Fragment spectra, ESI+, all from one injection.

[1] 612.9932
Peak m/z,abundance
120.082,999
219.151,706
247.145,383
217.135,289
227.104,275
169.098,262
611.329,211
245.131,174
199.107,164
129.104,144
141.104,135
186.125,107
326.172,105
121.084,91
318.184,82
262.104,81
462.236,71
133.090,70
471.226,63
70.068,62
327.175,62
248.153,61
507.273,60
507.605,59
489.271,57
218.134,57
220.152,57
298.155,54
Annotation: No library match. No formula scored well. Fragments with one fitting formula: 129.104 C6H13N2O+, 120.082 C8H10N+. Often a marker: 120.082 (phenylalanine immonium); isomers are possible. It comes off at 4.3 min.

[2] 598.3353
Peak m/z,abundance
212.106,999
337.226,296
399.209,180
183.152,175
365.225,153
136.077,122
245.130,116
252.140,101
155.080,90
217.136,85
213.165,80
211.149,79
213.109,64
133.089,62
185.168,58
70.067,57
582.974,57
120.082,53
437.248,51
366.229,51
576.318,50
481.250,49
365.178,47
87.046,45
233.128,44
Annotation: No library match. No formula scored well. Fragments with one fitting formula: 136.077 C8H10NO+, 120.082 C8H10N+. It comes off at 4.6 min.

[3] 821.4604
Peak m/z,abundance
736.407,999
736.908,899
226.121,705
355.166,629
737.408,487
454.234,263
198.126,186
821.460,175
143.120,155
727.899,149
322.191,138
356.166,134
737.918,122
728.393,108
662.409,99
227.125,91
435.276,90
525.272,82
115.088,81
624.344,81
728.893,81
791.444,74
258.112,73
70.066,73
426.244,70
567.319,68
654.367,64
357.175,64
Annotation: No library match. No formula scored well. Fragments with one fitting formula: 143.120 C7H15N2O+, 115.088 C5H11N2O+, 70.066 C4H8N+. It comes off at 4.7 min.

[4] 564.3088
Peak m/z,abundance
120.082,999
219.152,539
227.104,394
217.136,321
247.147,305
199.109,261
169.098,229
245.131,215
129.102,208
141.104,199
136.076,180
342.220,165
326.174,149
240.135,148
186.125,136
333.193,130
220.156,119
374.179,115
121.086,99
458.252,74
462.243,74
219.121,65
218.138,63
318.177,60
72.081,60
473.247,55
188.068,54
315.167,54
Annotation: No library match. No formula scored well. Fragments with one fitting formula: 120.082 C8H10N+, 72.081 C4H10N+. Often a marker: 120.082 (phenylalanine immonium); isomers are possible. It comes off at 4.3 min.

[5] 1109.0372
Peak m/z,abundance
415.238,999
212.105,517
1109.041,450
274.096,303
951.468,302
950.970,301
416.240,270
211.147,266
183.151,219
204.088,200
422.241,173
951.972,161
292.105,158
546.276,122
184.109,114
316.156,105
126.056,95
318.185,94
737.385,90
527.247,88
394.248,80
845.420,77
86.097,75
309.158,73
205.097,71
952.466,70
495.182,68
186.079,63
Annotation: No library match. No formula scored well. Fragments with one fitting formula: 126.056 C6H8NO2+, 86.097 C5H12N+. It comes off at 4.4 min.

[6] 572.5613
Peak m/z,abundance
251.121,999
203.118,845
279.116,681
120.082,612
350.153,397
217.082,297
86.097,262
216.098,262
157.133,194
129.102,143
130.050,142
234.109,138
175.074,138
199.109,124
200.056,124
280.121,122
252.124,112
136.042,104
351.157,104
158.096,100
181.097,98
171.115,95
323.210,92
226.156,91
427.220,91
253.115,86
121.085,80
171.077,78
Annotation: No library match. No formula scored well. Fragments with one fitting formula: 120.082 C8H10N+, 86.097 C5H12N+. Often a marker: 120.082 (phenylalanine immonium), 86.097 (leucine or isoleucine immonium); isomers are possible. It comes off at 3.7 min.

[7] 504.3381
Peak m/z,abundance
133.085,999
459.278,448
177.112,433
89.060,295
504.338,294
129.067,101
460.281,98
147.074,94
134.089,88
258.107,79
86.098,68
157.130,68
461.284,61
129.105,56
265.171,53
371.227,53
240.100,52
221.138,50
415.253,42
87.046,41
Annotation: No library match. No formula scored well. Neutral losses: C2H7N to 459.278. Fragments with one fitting formula: 89.060 C4H9O2+, 86.098 C5H12N+. Often a marker: 89.060 (polyethylene glycol unit); isomers are possible. It comes off at 3.6 min.

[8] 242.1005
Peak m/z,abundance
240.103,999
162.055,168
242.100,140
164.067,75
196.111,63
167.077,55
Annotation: The ion is C9H17NNaO5+. This ion alone may not settle the call. Some main peaks are unassigned, so the spectrum may be mixed. It comes off at 0.5 min.

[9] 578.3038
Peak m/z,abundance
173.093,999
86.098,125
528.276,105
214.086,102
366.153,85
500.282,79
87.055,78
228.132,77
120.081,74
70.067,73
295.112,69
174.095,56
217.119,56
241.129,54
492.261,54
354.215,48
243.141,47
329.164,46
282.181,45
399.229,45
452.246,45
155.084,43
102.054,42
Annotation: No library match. No formula scored well. Fragments with one fitting formula: 87.055 C3H7N2O+, 86.098 C5H12N+, 70.067 C4H8N+. It comes off at 3.7 min.

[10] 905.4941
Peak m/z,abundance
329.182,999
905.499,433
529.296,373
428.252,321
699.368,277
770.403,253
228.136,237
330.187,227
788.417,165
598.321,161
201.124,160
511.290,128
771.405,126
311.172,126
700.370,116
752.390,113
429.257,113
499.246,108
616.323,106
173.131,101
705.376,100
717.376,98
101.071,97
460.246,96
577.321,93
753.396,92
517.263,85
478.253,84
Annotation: C38H69N10O15+; most likely C38H68N10O15 as [M+H]+. No structure assigned. This scan alone may not settle the call. It comes off at 3.4 min.
Peak assignments: 101.071: C4H9N2O+; 173.131: C8H17N2O2+; 201.124: C9H17N2O3+; 228.136: C10H18N3O3+; 905.499: C38H69N10O15+ precursor
Structure candidates for C38H68N10O15 [M+H]+, most likely first: CC(NC(=O)C(NC(=O)C(CO)NC(=O)C(NC(=O)C(NC(=O)C(CCC(N)=O)NC(=O)C(NC(=O)C(N)C(C)O)C(C)C)C(C)C)C(C)O)C(C)O)C(=O)NC(C(=O)O)C(C)C 0.08; CC(C)CC(NC(=O)C(N)CO)C(=O)NC(CCC(N)=O)C(=O)NC(C(=O)NC(C(=O)NC(CO)C(=O)NC(C(=O)NC(C)C(=O)NC(C(=O)O)C(C)C)C(C)O)C(C)O)C(C)C (in silico) 0.03; other 0.89

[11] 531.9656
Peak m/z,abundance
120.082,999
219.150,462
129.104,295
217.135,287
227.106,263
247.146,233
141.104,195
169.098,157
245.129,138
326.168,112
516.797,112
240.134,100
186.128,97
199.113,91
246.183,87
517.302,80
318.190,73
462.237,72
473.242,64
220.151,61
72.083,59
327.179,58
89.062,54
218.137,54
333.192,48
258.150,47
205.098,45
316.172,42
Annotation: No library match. No formula scored well. Fragments with one fitting formula: 129.104 C6H13N2O+, 120.082 C8H10N+. Often a marker: 120.082 (phenylalanine immonium); isomers are possible. It comes off at 4.4 min.

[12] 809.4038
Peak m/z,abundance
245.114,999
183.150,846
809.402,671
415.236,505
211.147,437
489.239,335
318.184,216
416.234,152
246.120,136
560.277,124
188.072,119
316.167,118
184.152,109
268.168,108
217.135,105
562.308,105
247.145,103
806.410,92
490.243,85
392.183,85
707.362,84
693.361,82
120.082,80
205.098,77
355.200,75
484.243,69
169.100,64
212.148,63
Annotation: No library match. No formula scored well. Fragments with one fitting formula: 120.082 C8H10N+. It comes off at 4.2 min.

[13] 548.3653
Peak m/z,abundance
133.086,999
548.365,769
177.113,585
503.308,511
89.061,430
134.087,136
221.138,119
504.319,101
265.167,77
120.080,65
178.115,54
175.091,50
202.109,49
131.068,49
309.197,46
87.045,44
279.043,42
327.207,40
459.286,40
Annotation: C24H54NO12+; most likely C24H50O12 as [M+NH4]+. No structure assigned. Class: Organooxygen compounds. It comes off at 3.7 min.
Peak assignments: 87.045: C4H7O2+; 89.061: C4H9O2+; 133.086: C6H13O3+; 177.113: C8H17O4+; 202.109: C9H16NO4+; 221.138: C10H21O5+; 265.167: C12H25O6+; 503.308: C22H47O12+; 548.365: C24H54NO12+ precursor
Structure candidates for C24H50O12 [M+NH4]+, most likely first: CCOCCOCCOCCOCCOCCOCCOCCOCCOCCOCCOCCO (in silico) 0.13; other 0.87

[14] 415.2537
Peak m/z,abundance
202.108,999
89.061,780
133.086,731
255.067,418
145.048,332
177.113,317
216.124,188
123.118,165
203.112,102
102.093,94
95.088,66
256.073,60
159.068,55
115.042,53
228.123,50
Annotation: The ion is C18H39O10+. This scan alone may not settle the call. It comes off at 3.5 min.

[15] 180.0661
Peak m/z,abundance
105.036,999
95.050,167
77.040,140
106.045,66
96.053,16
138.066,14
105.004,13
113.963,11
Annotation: The ion is C9H10NO3+. This scan alone may not settle the call. Some main peaks are unassigned, so the spectrum may be mixed. It comes off at 1.4 min.

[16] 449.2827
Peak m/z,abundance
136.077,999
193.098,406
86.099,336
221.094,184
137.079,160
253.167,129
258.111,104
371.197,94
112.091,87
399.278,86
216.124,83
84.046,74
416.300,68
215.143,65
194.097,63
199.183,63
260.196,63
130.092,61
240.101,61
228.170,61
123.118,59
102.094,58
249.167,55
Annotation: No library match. No formula scored well. Fragments with one fitting formula: 136.077 C8H10NO+, 123.118 C9H15+. Often a marker: 136.077 (tyrosine immonium); isomers are possible. It comes off at 4.5 min.

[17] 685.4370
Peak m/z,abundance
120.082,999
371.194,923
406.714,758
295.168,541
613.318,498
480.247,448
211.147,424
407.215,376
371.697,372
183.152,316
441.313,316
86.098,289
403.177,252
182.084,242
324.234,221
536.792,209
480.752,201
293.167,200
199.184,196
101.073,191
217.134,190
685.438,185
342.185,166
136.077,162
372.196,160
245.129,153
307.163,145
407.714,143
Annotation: C36H57N6O7+; most likely C36H56N6O7 as [M+H]+. No structure assigned. This scan alone may not settle the call. It comes off at 4.8 min.
Peak assignments: 101.073: C4H9N2O+; 120.082: C8H10N+; 136.077: C8H10NO+; 217.134: C13H17N2O+; 245.129: C14H17N2O2+; 293.167: C19H21N2O+; 307.163: C11H23N4O6+; 324.234: C22H30NO+; 371.194: C16H27N4O6+; 480.247: C22H34N5O7+; 685.438: C36H57N6O7+ precursor
Structure candidates for C36H56N6O7 [M+H]+, most likely first: CCC(C)C(NC(=O)C(NC(=O)C1CCCN1C(=O)C(Cc1ccccc1)NC(=O)C1CCCN1)C(C)CC)C(=O)NC(C(=O)O)C(C)C 0.11; other 0.89

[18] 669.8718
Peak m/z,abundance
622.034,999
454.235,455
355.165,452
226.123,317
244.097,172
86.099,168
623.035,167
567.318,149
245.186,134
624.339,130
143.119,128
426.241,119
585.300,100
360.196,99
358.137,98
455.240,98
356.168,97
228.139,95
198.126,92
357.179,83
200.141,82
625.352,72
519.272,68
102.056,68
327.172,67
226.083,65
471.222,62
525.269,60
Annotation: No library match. No formula scored well. Fragments with one fitting formula: 102.056 C4H8NO2+. It comes off at 4.5 min.

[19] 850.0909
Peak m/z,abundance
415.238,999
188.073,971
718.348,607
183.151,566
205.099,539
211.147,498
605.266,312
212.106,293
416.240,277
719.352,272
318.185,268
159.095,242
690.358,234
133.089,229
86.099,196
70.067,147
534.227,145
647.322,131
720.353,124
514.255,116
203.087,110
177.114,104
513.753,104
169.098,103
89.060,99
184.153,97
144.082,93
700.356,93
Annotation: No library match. No formula scored well. Fragments with one fitting formula: 144.082 C10H10N+, 89.060 C4H9O2+. It comes off at 4.6 min.

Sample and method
Source given for the study: food metagenome
Mass spectrometer: maXis
Material: food
Method: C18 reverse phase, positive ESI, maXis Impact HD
Extract: ethanol-water
Data set: GFOP - Food - Plate1-26;28
Tags: Food, Global FoodOmics, GFOP, Beverage
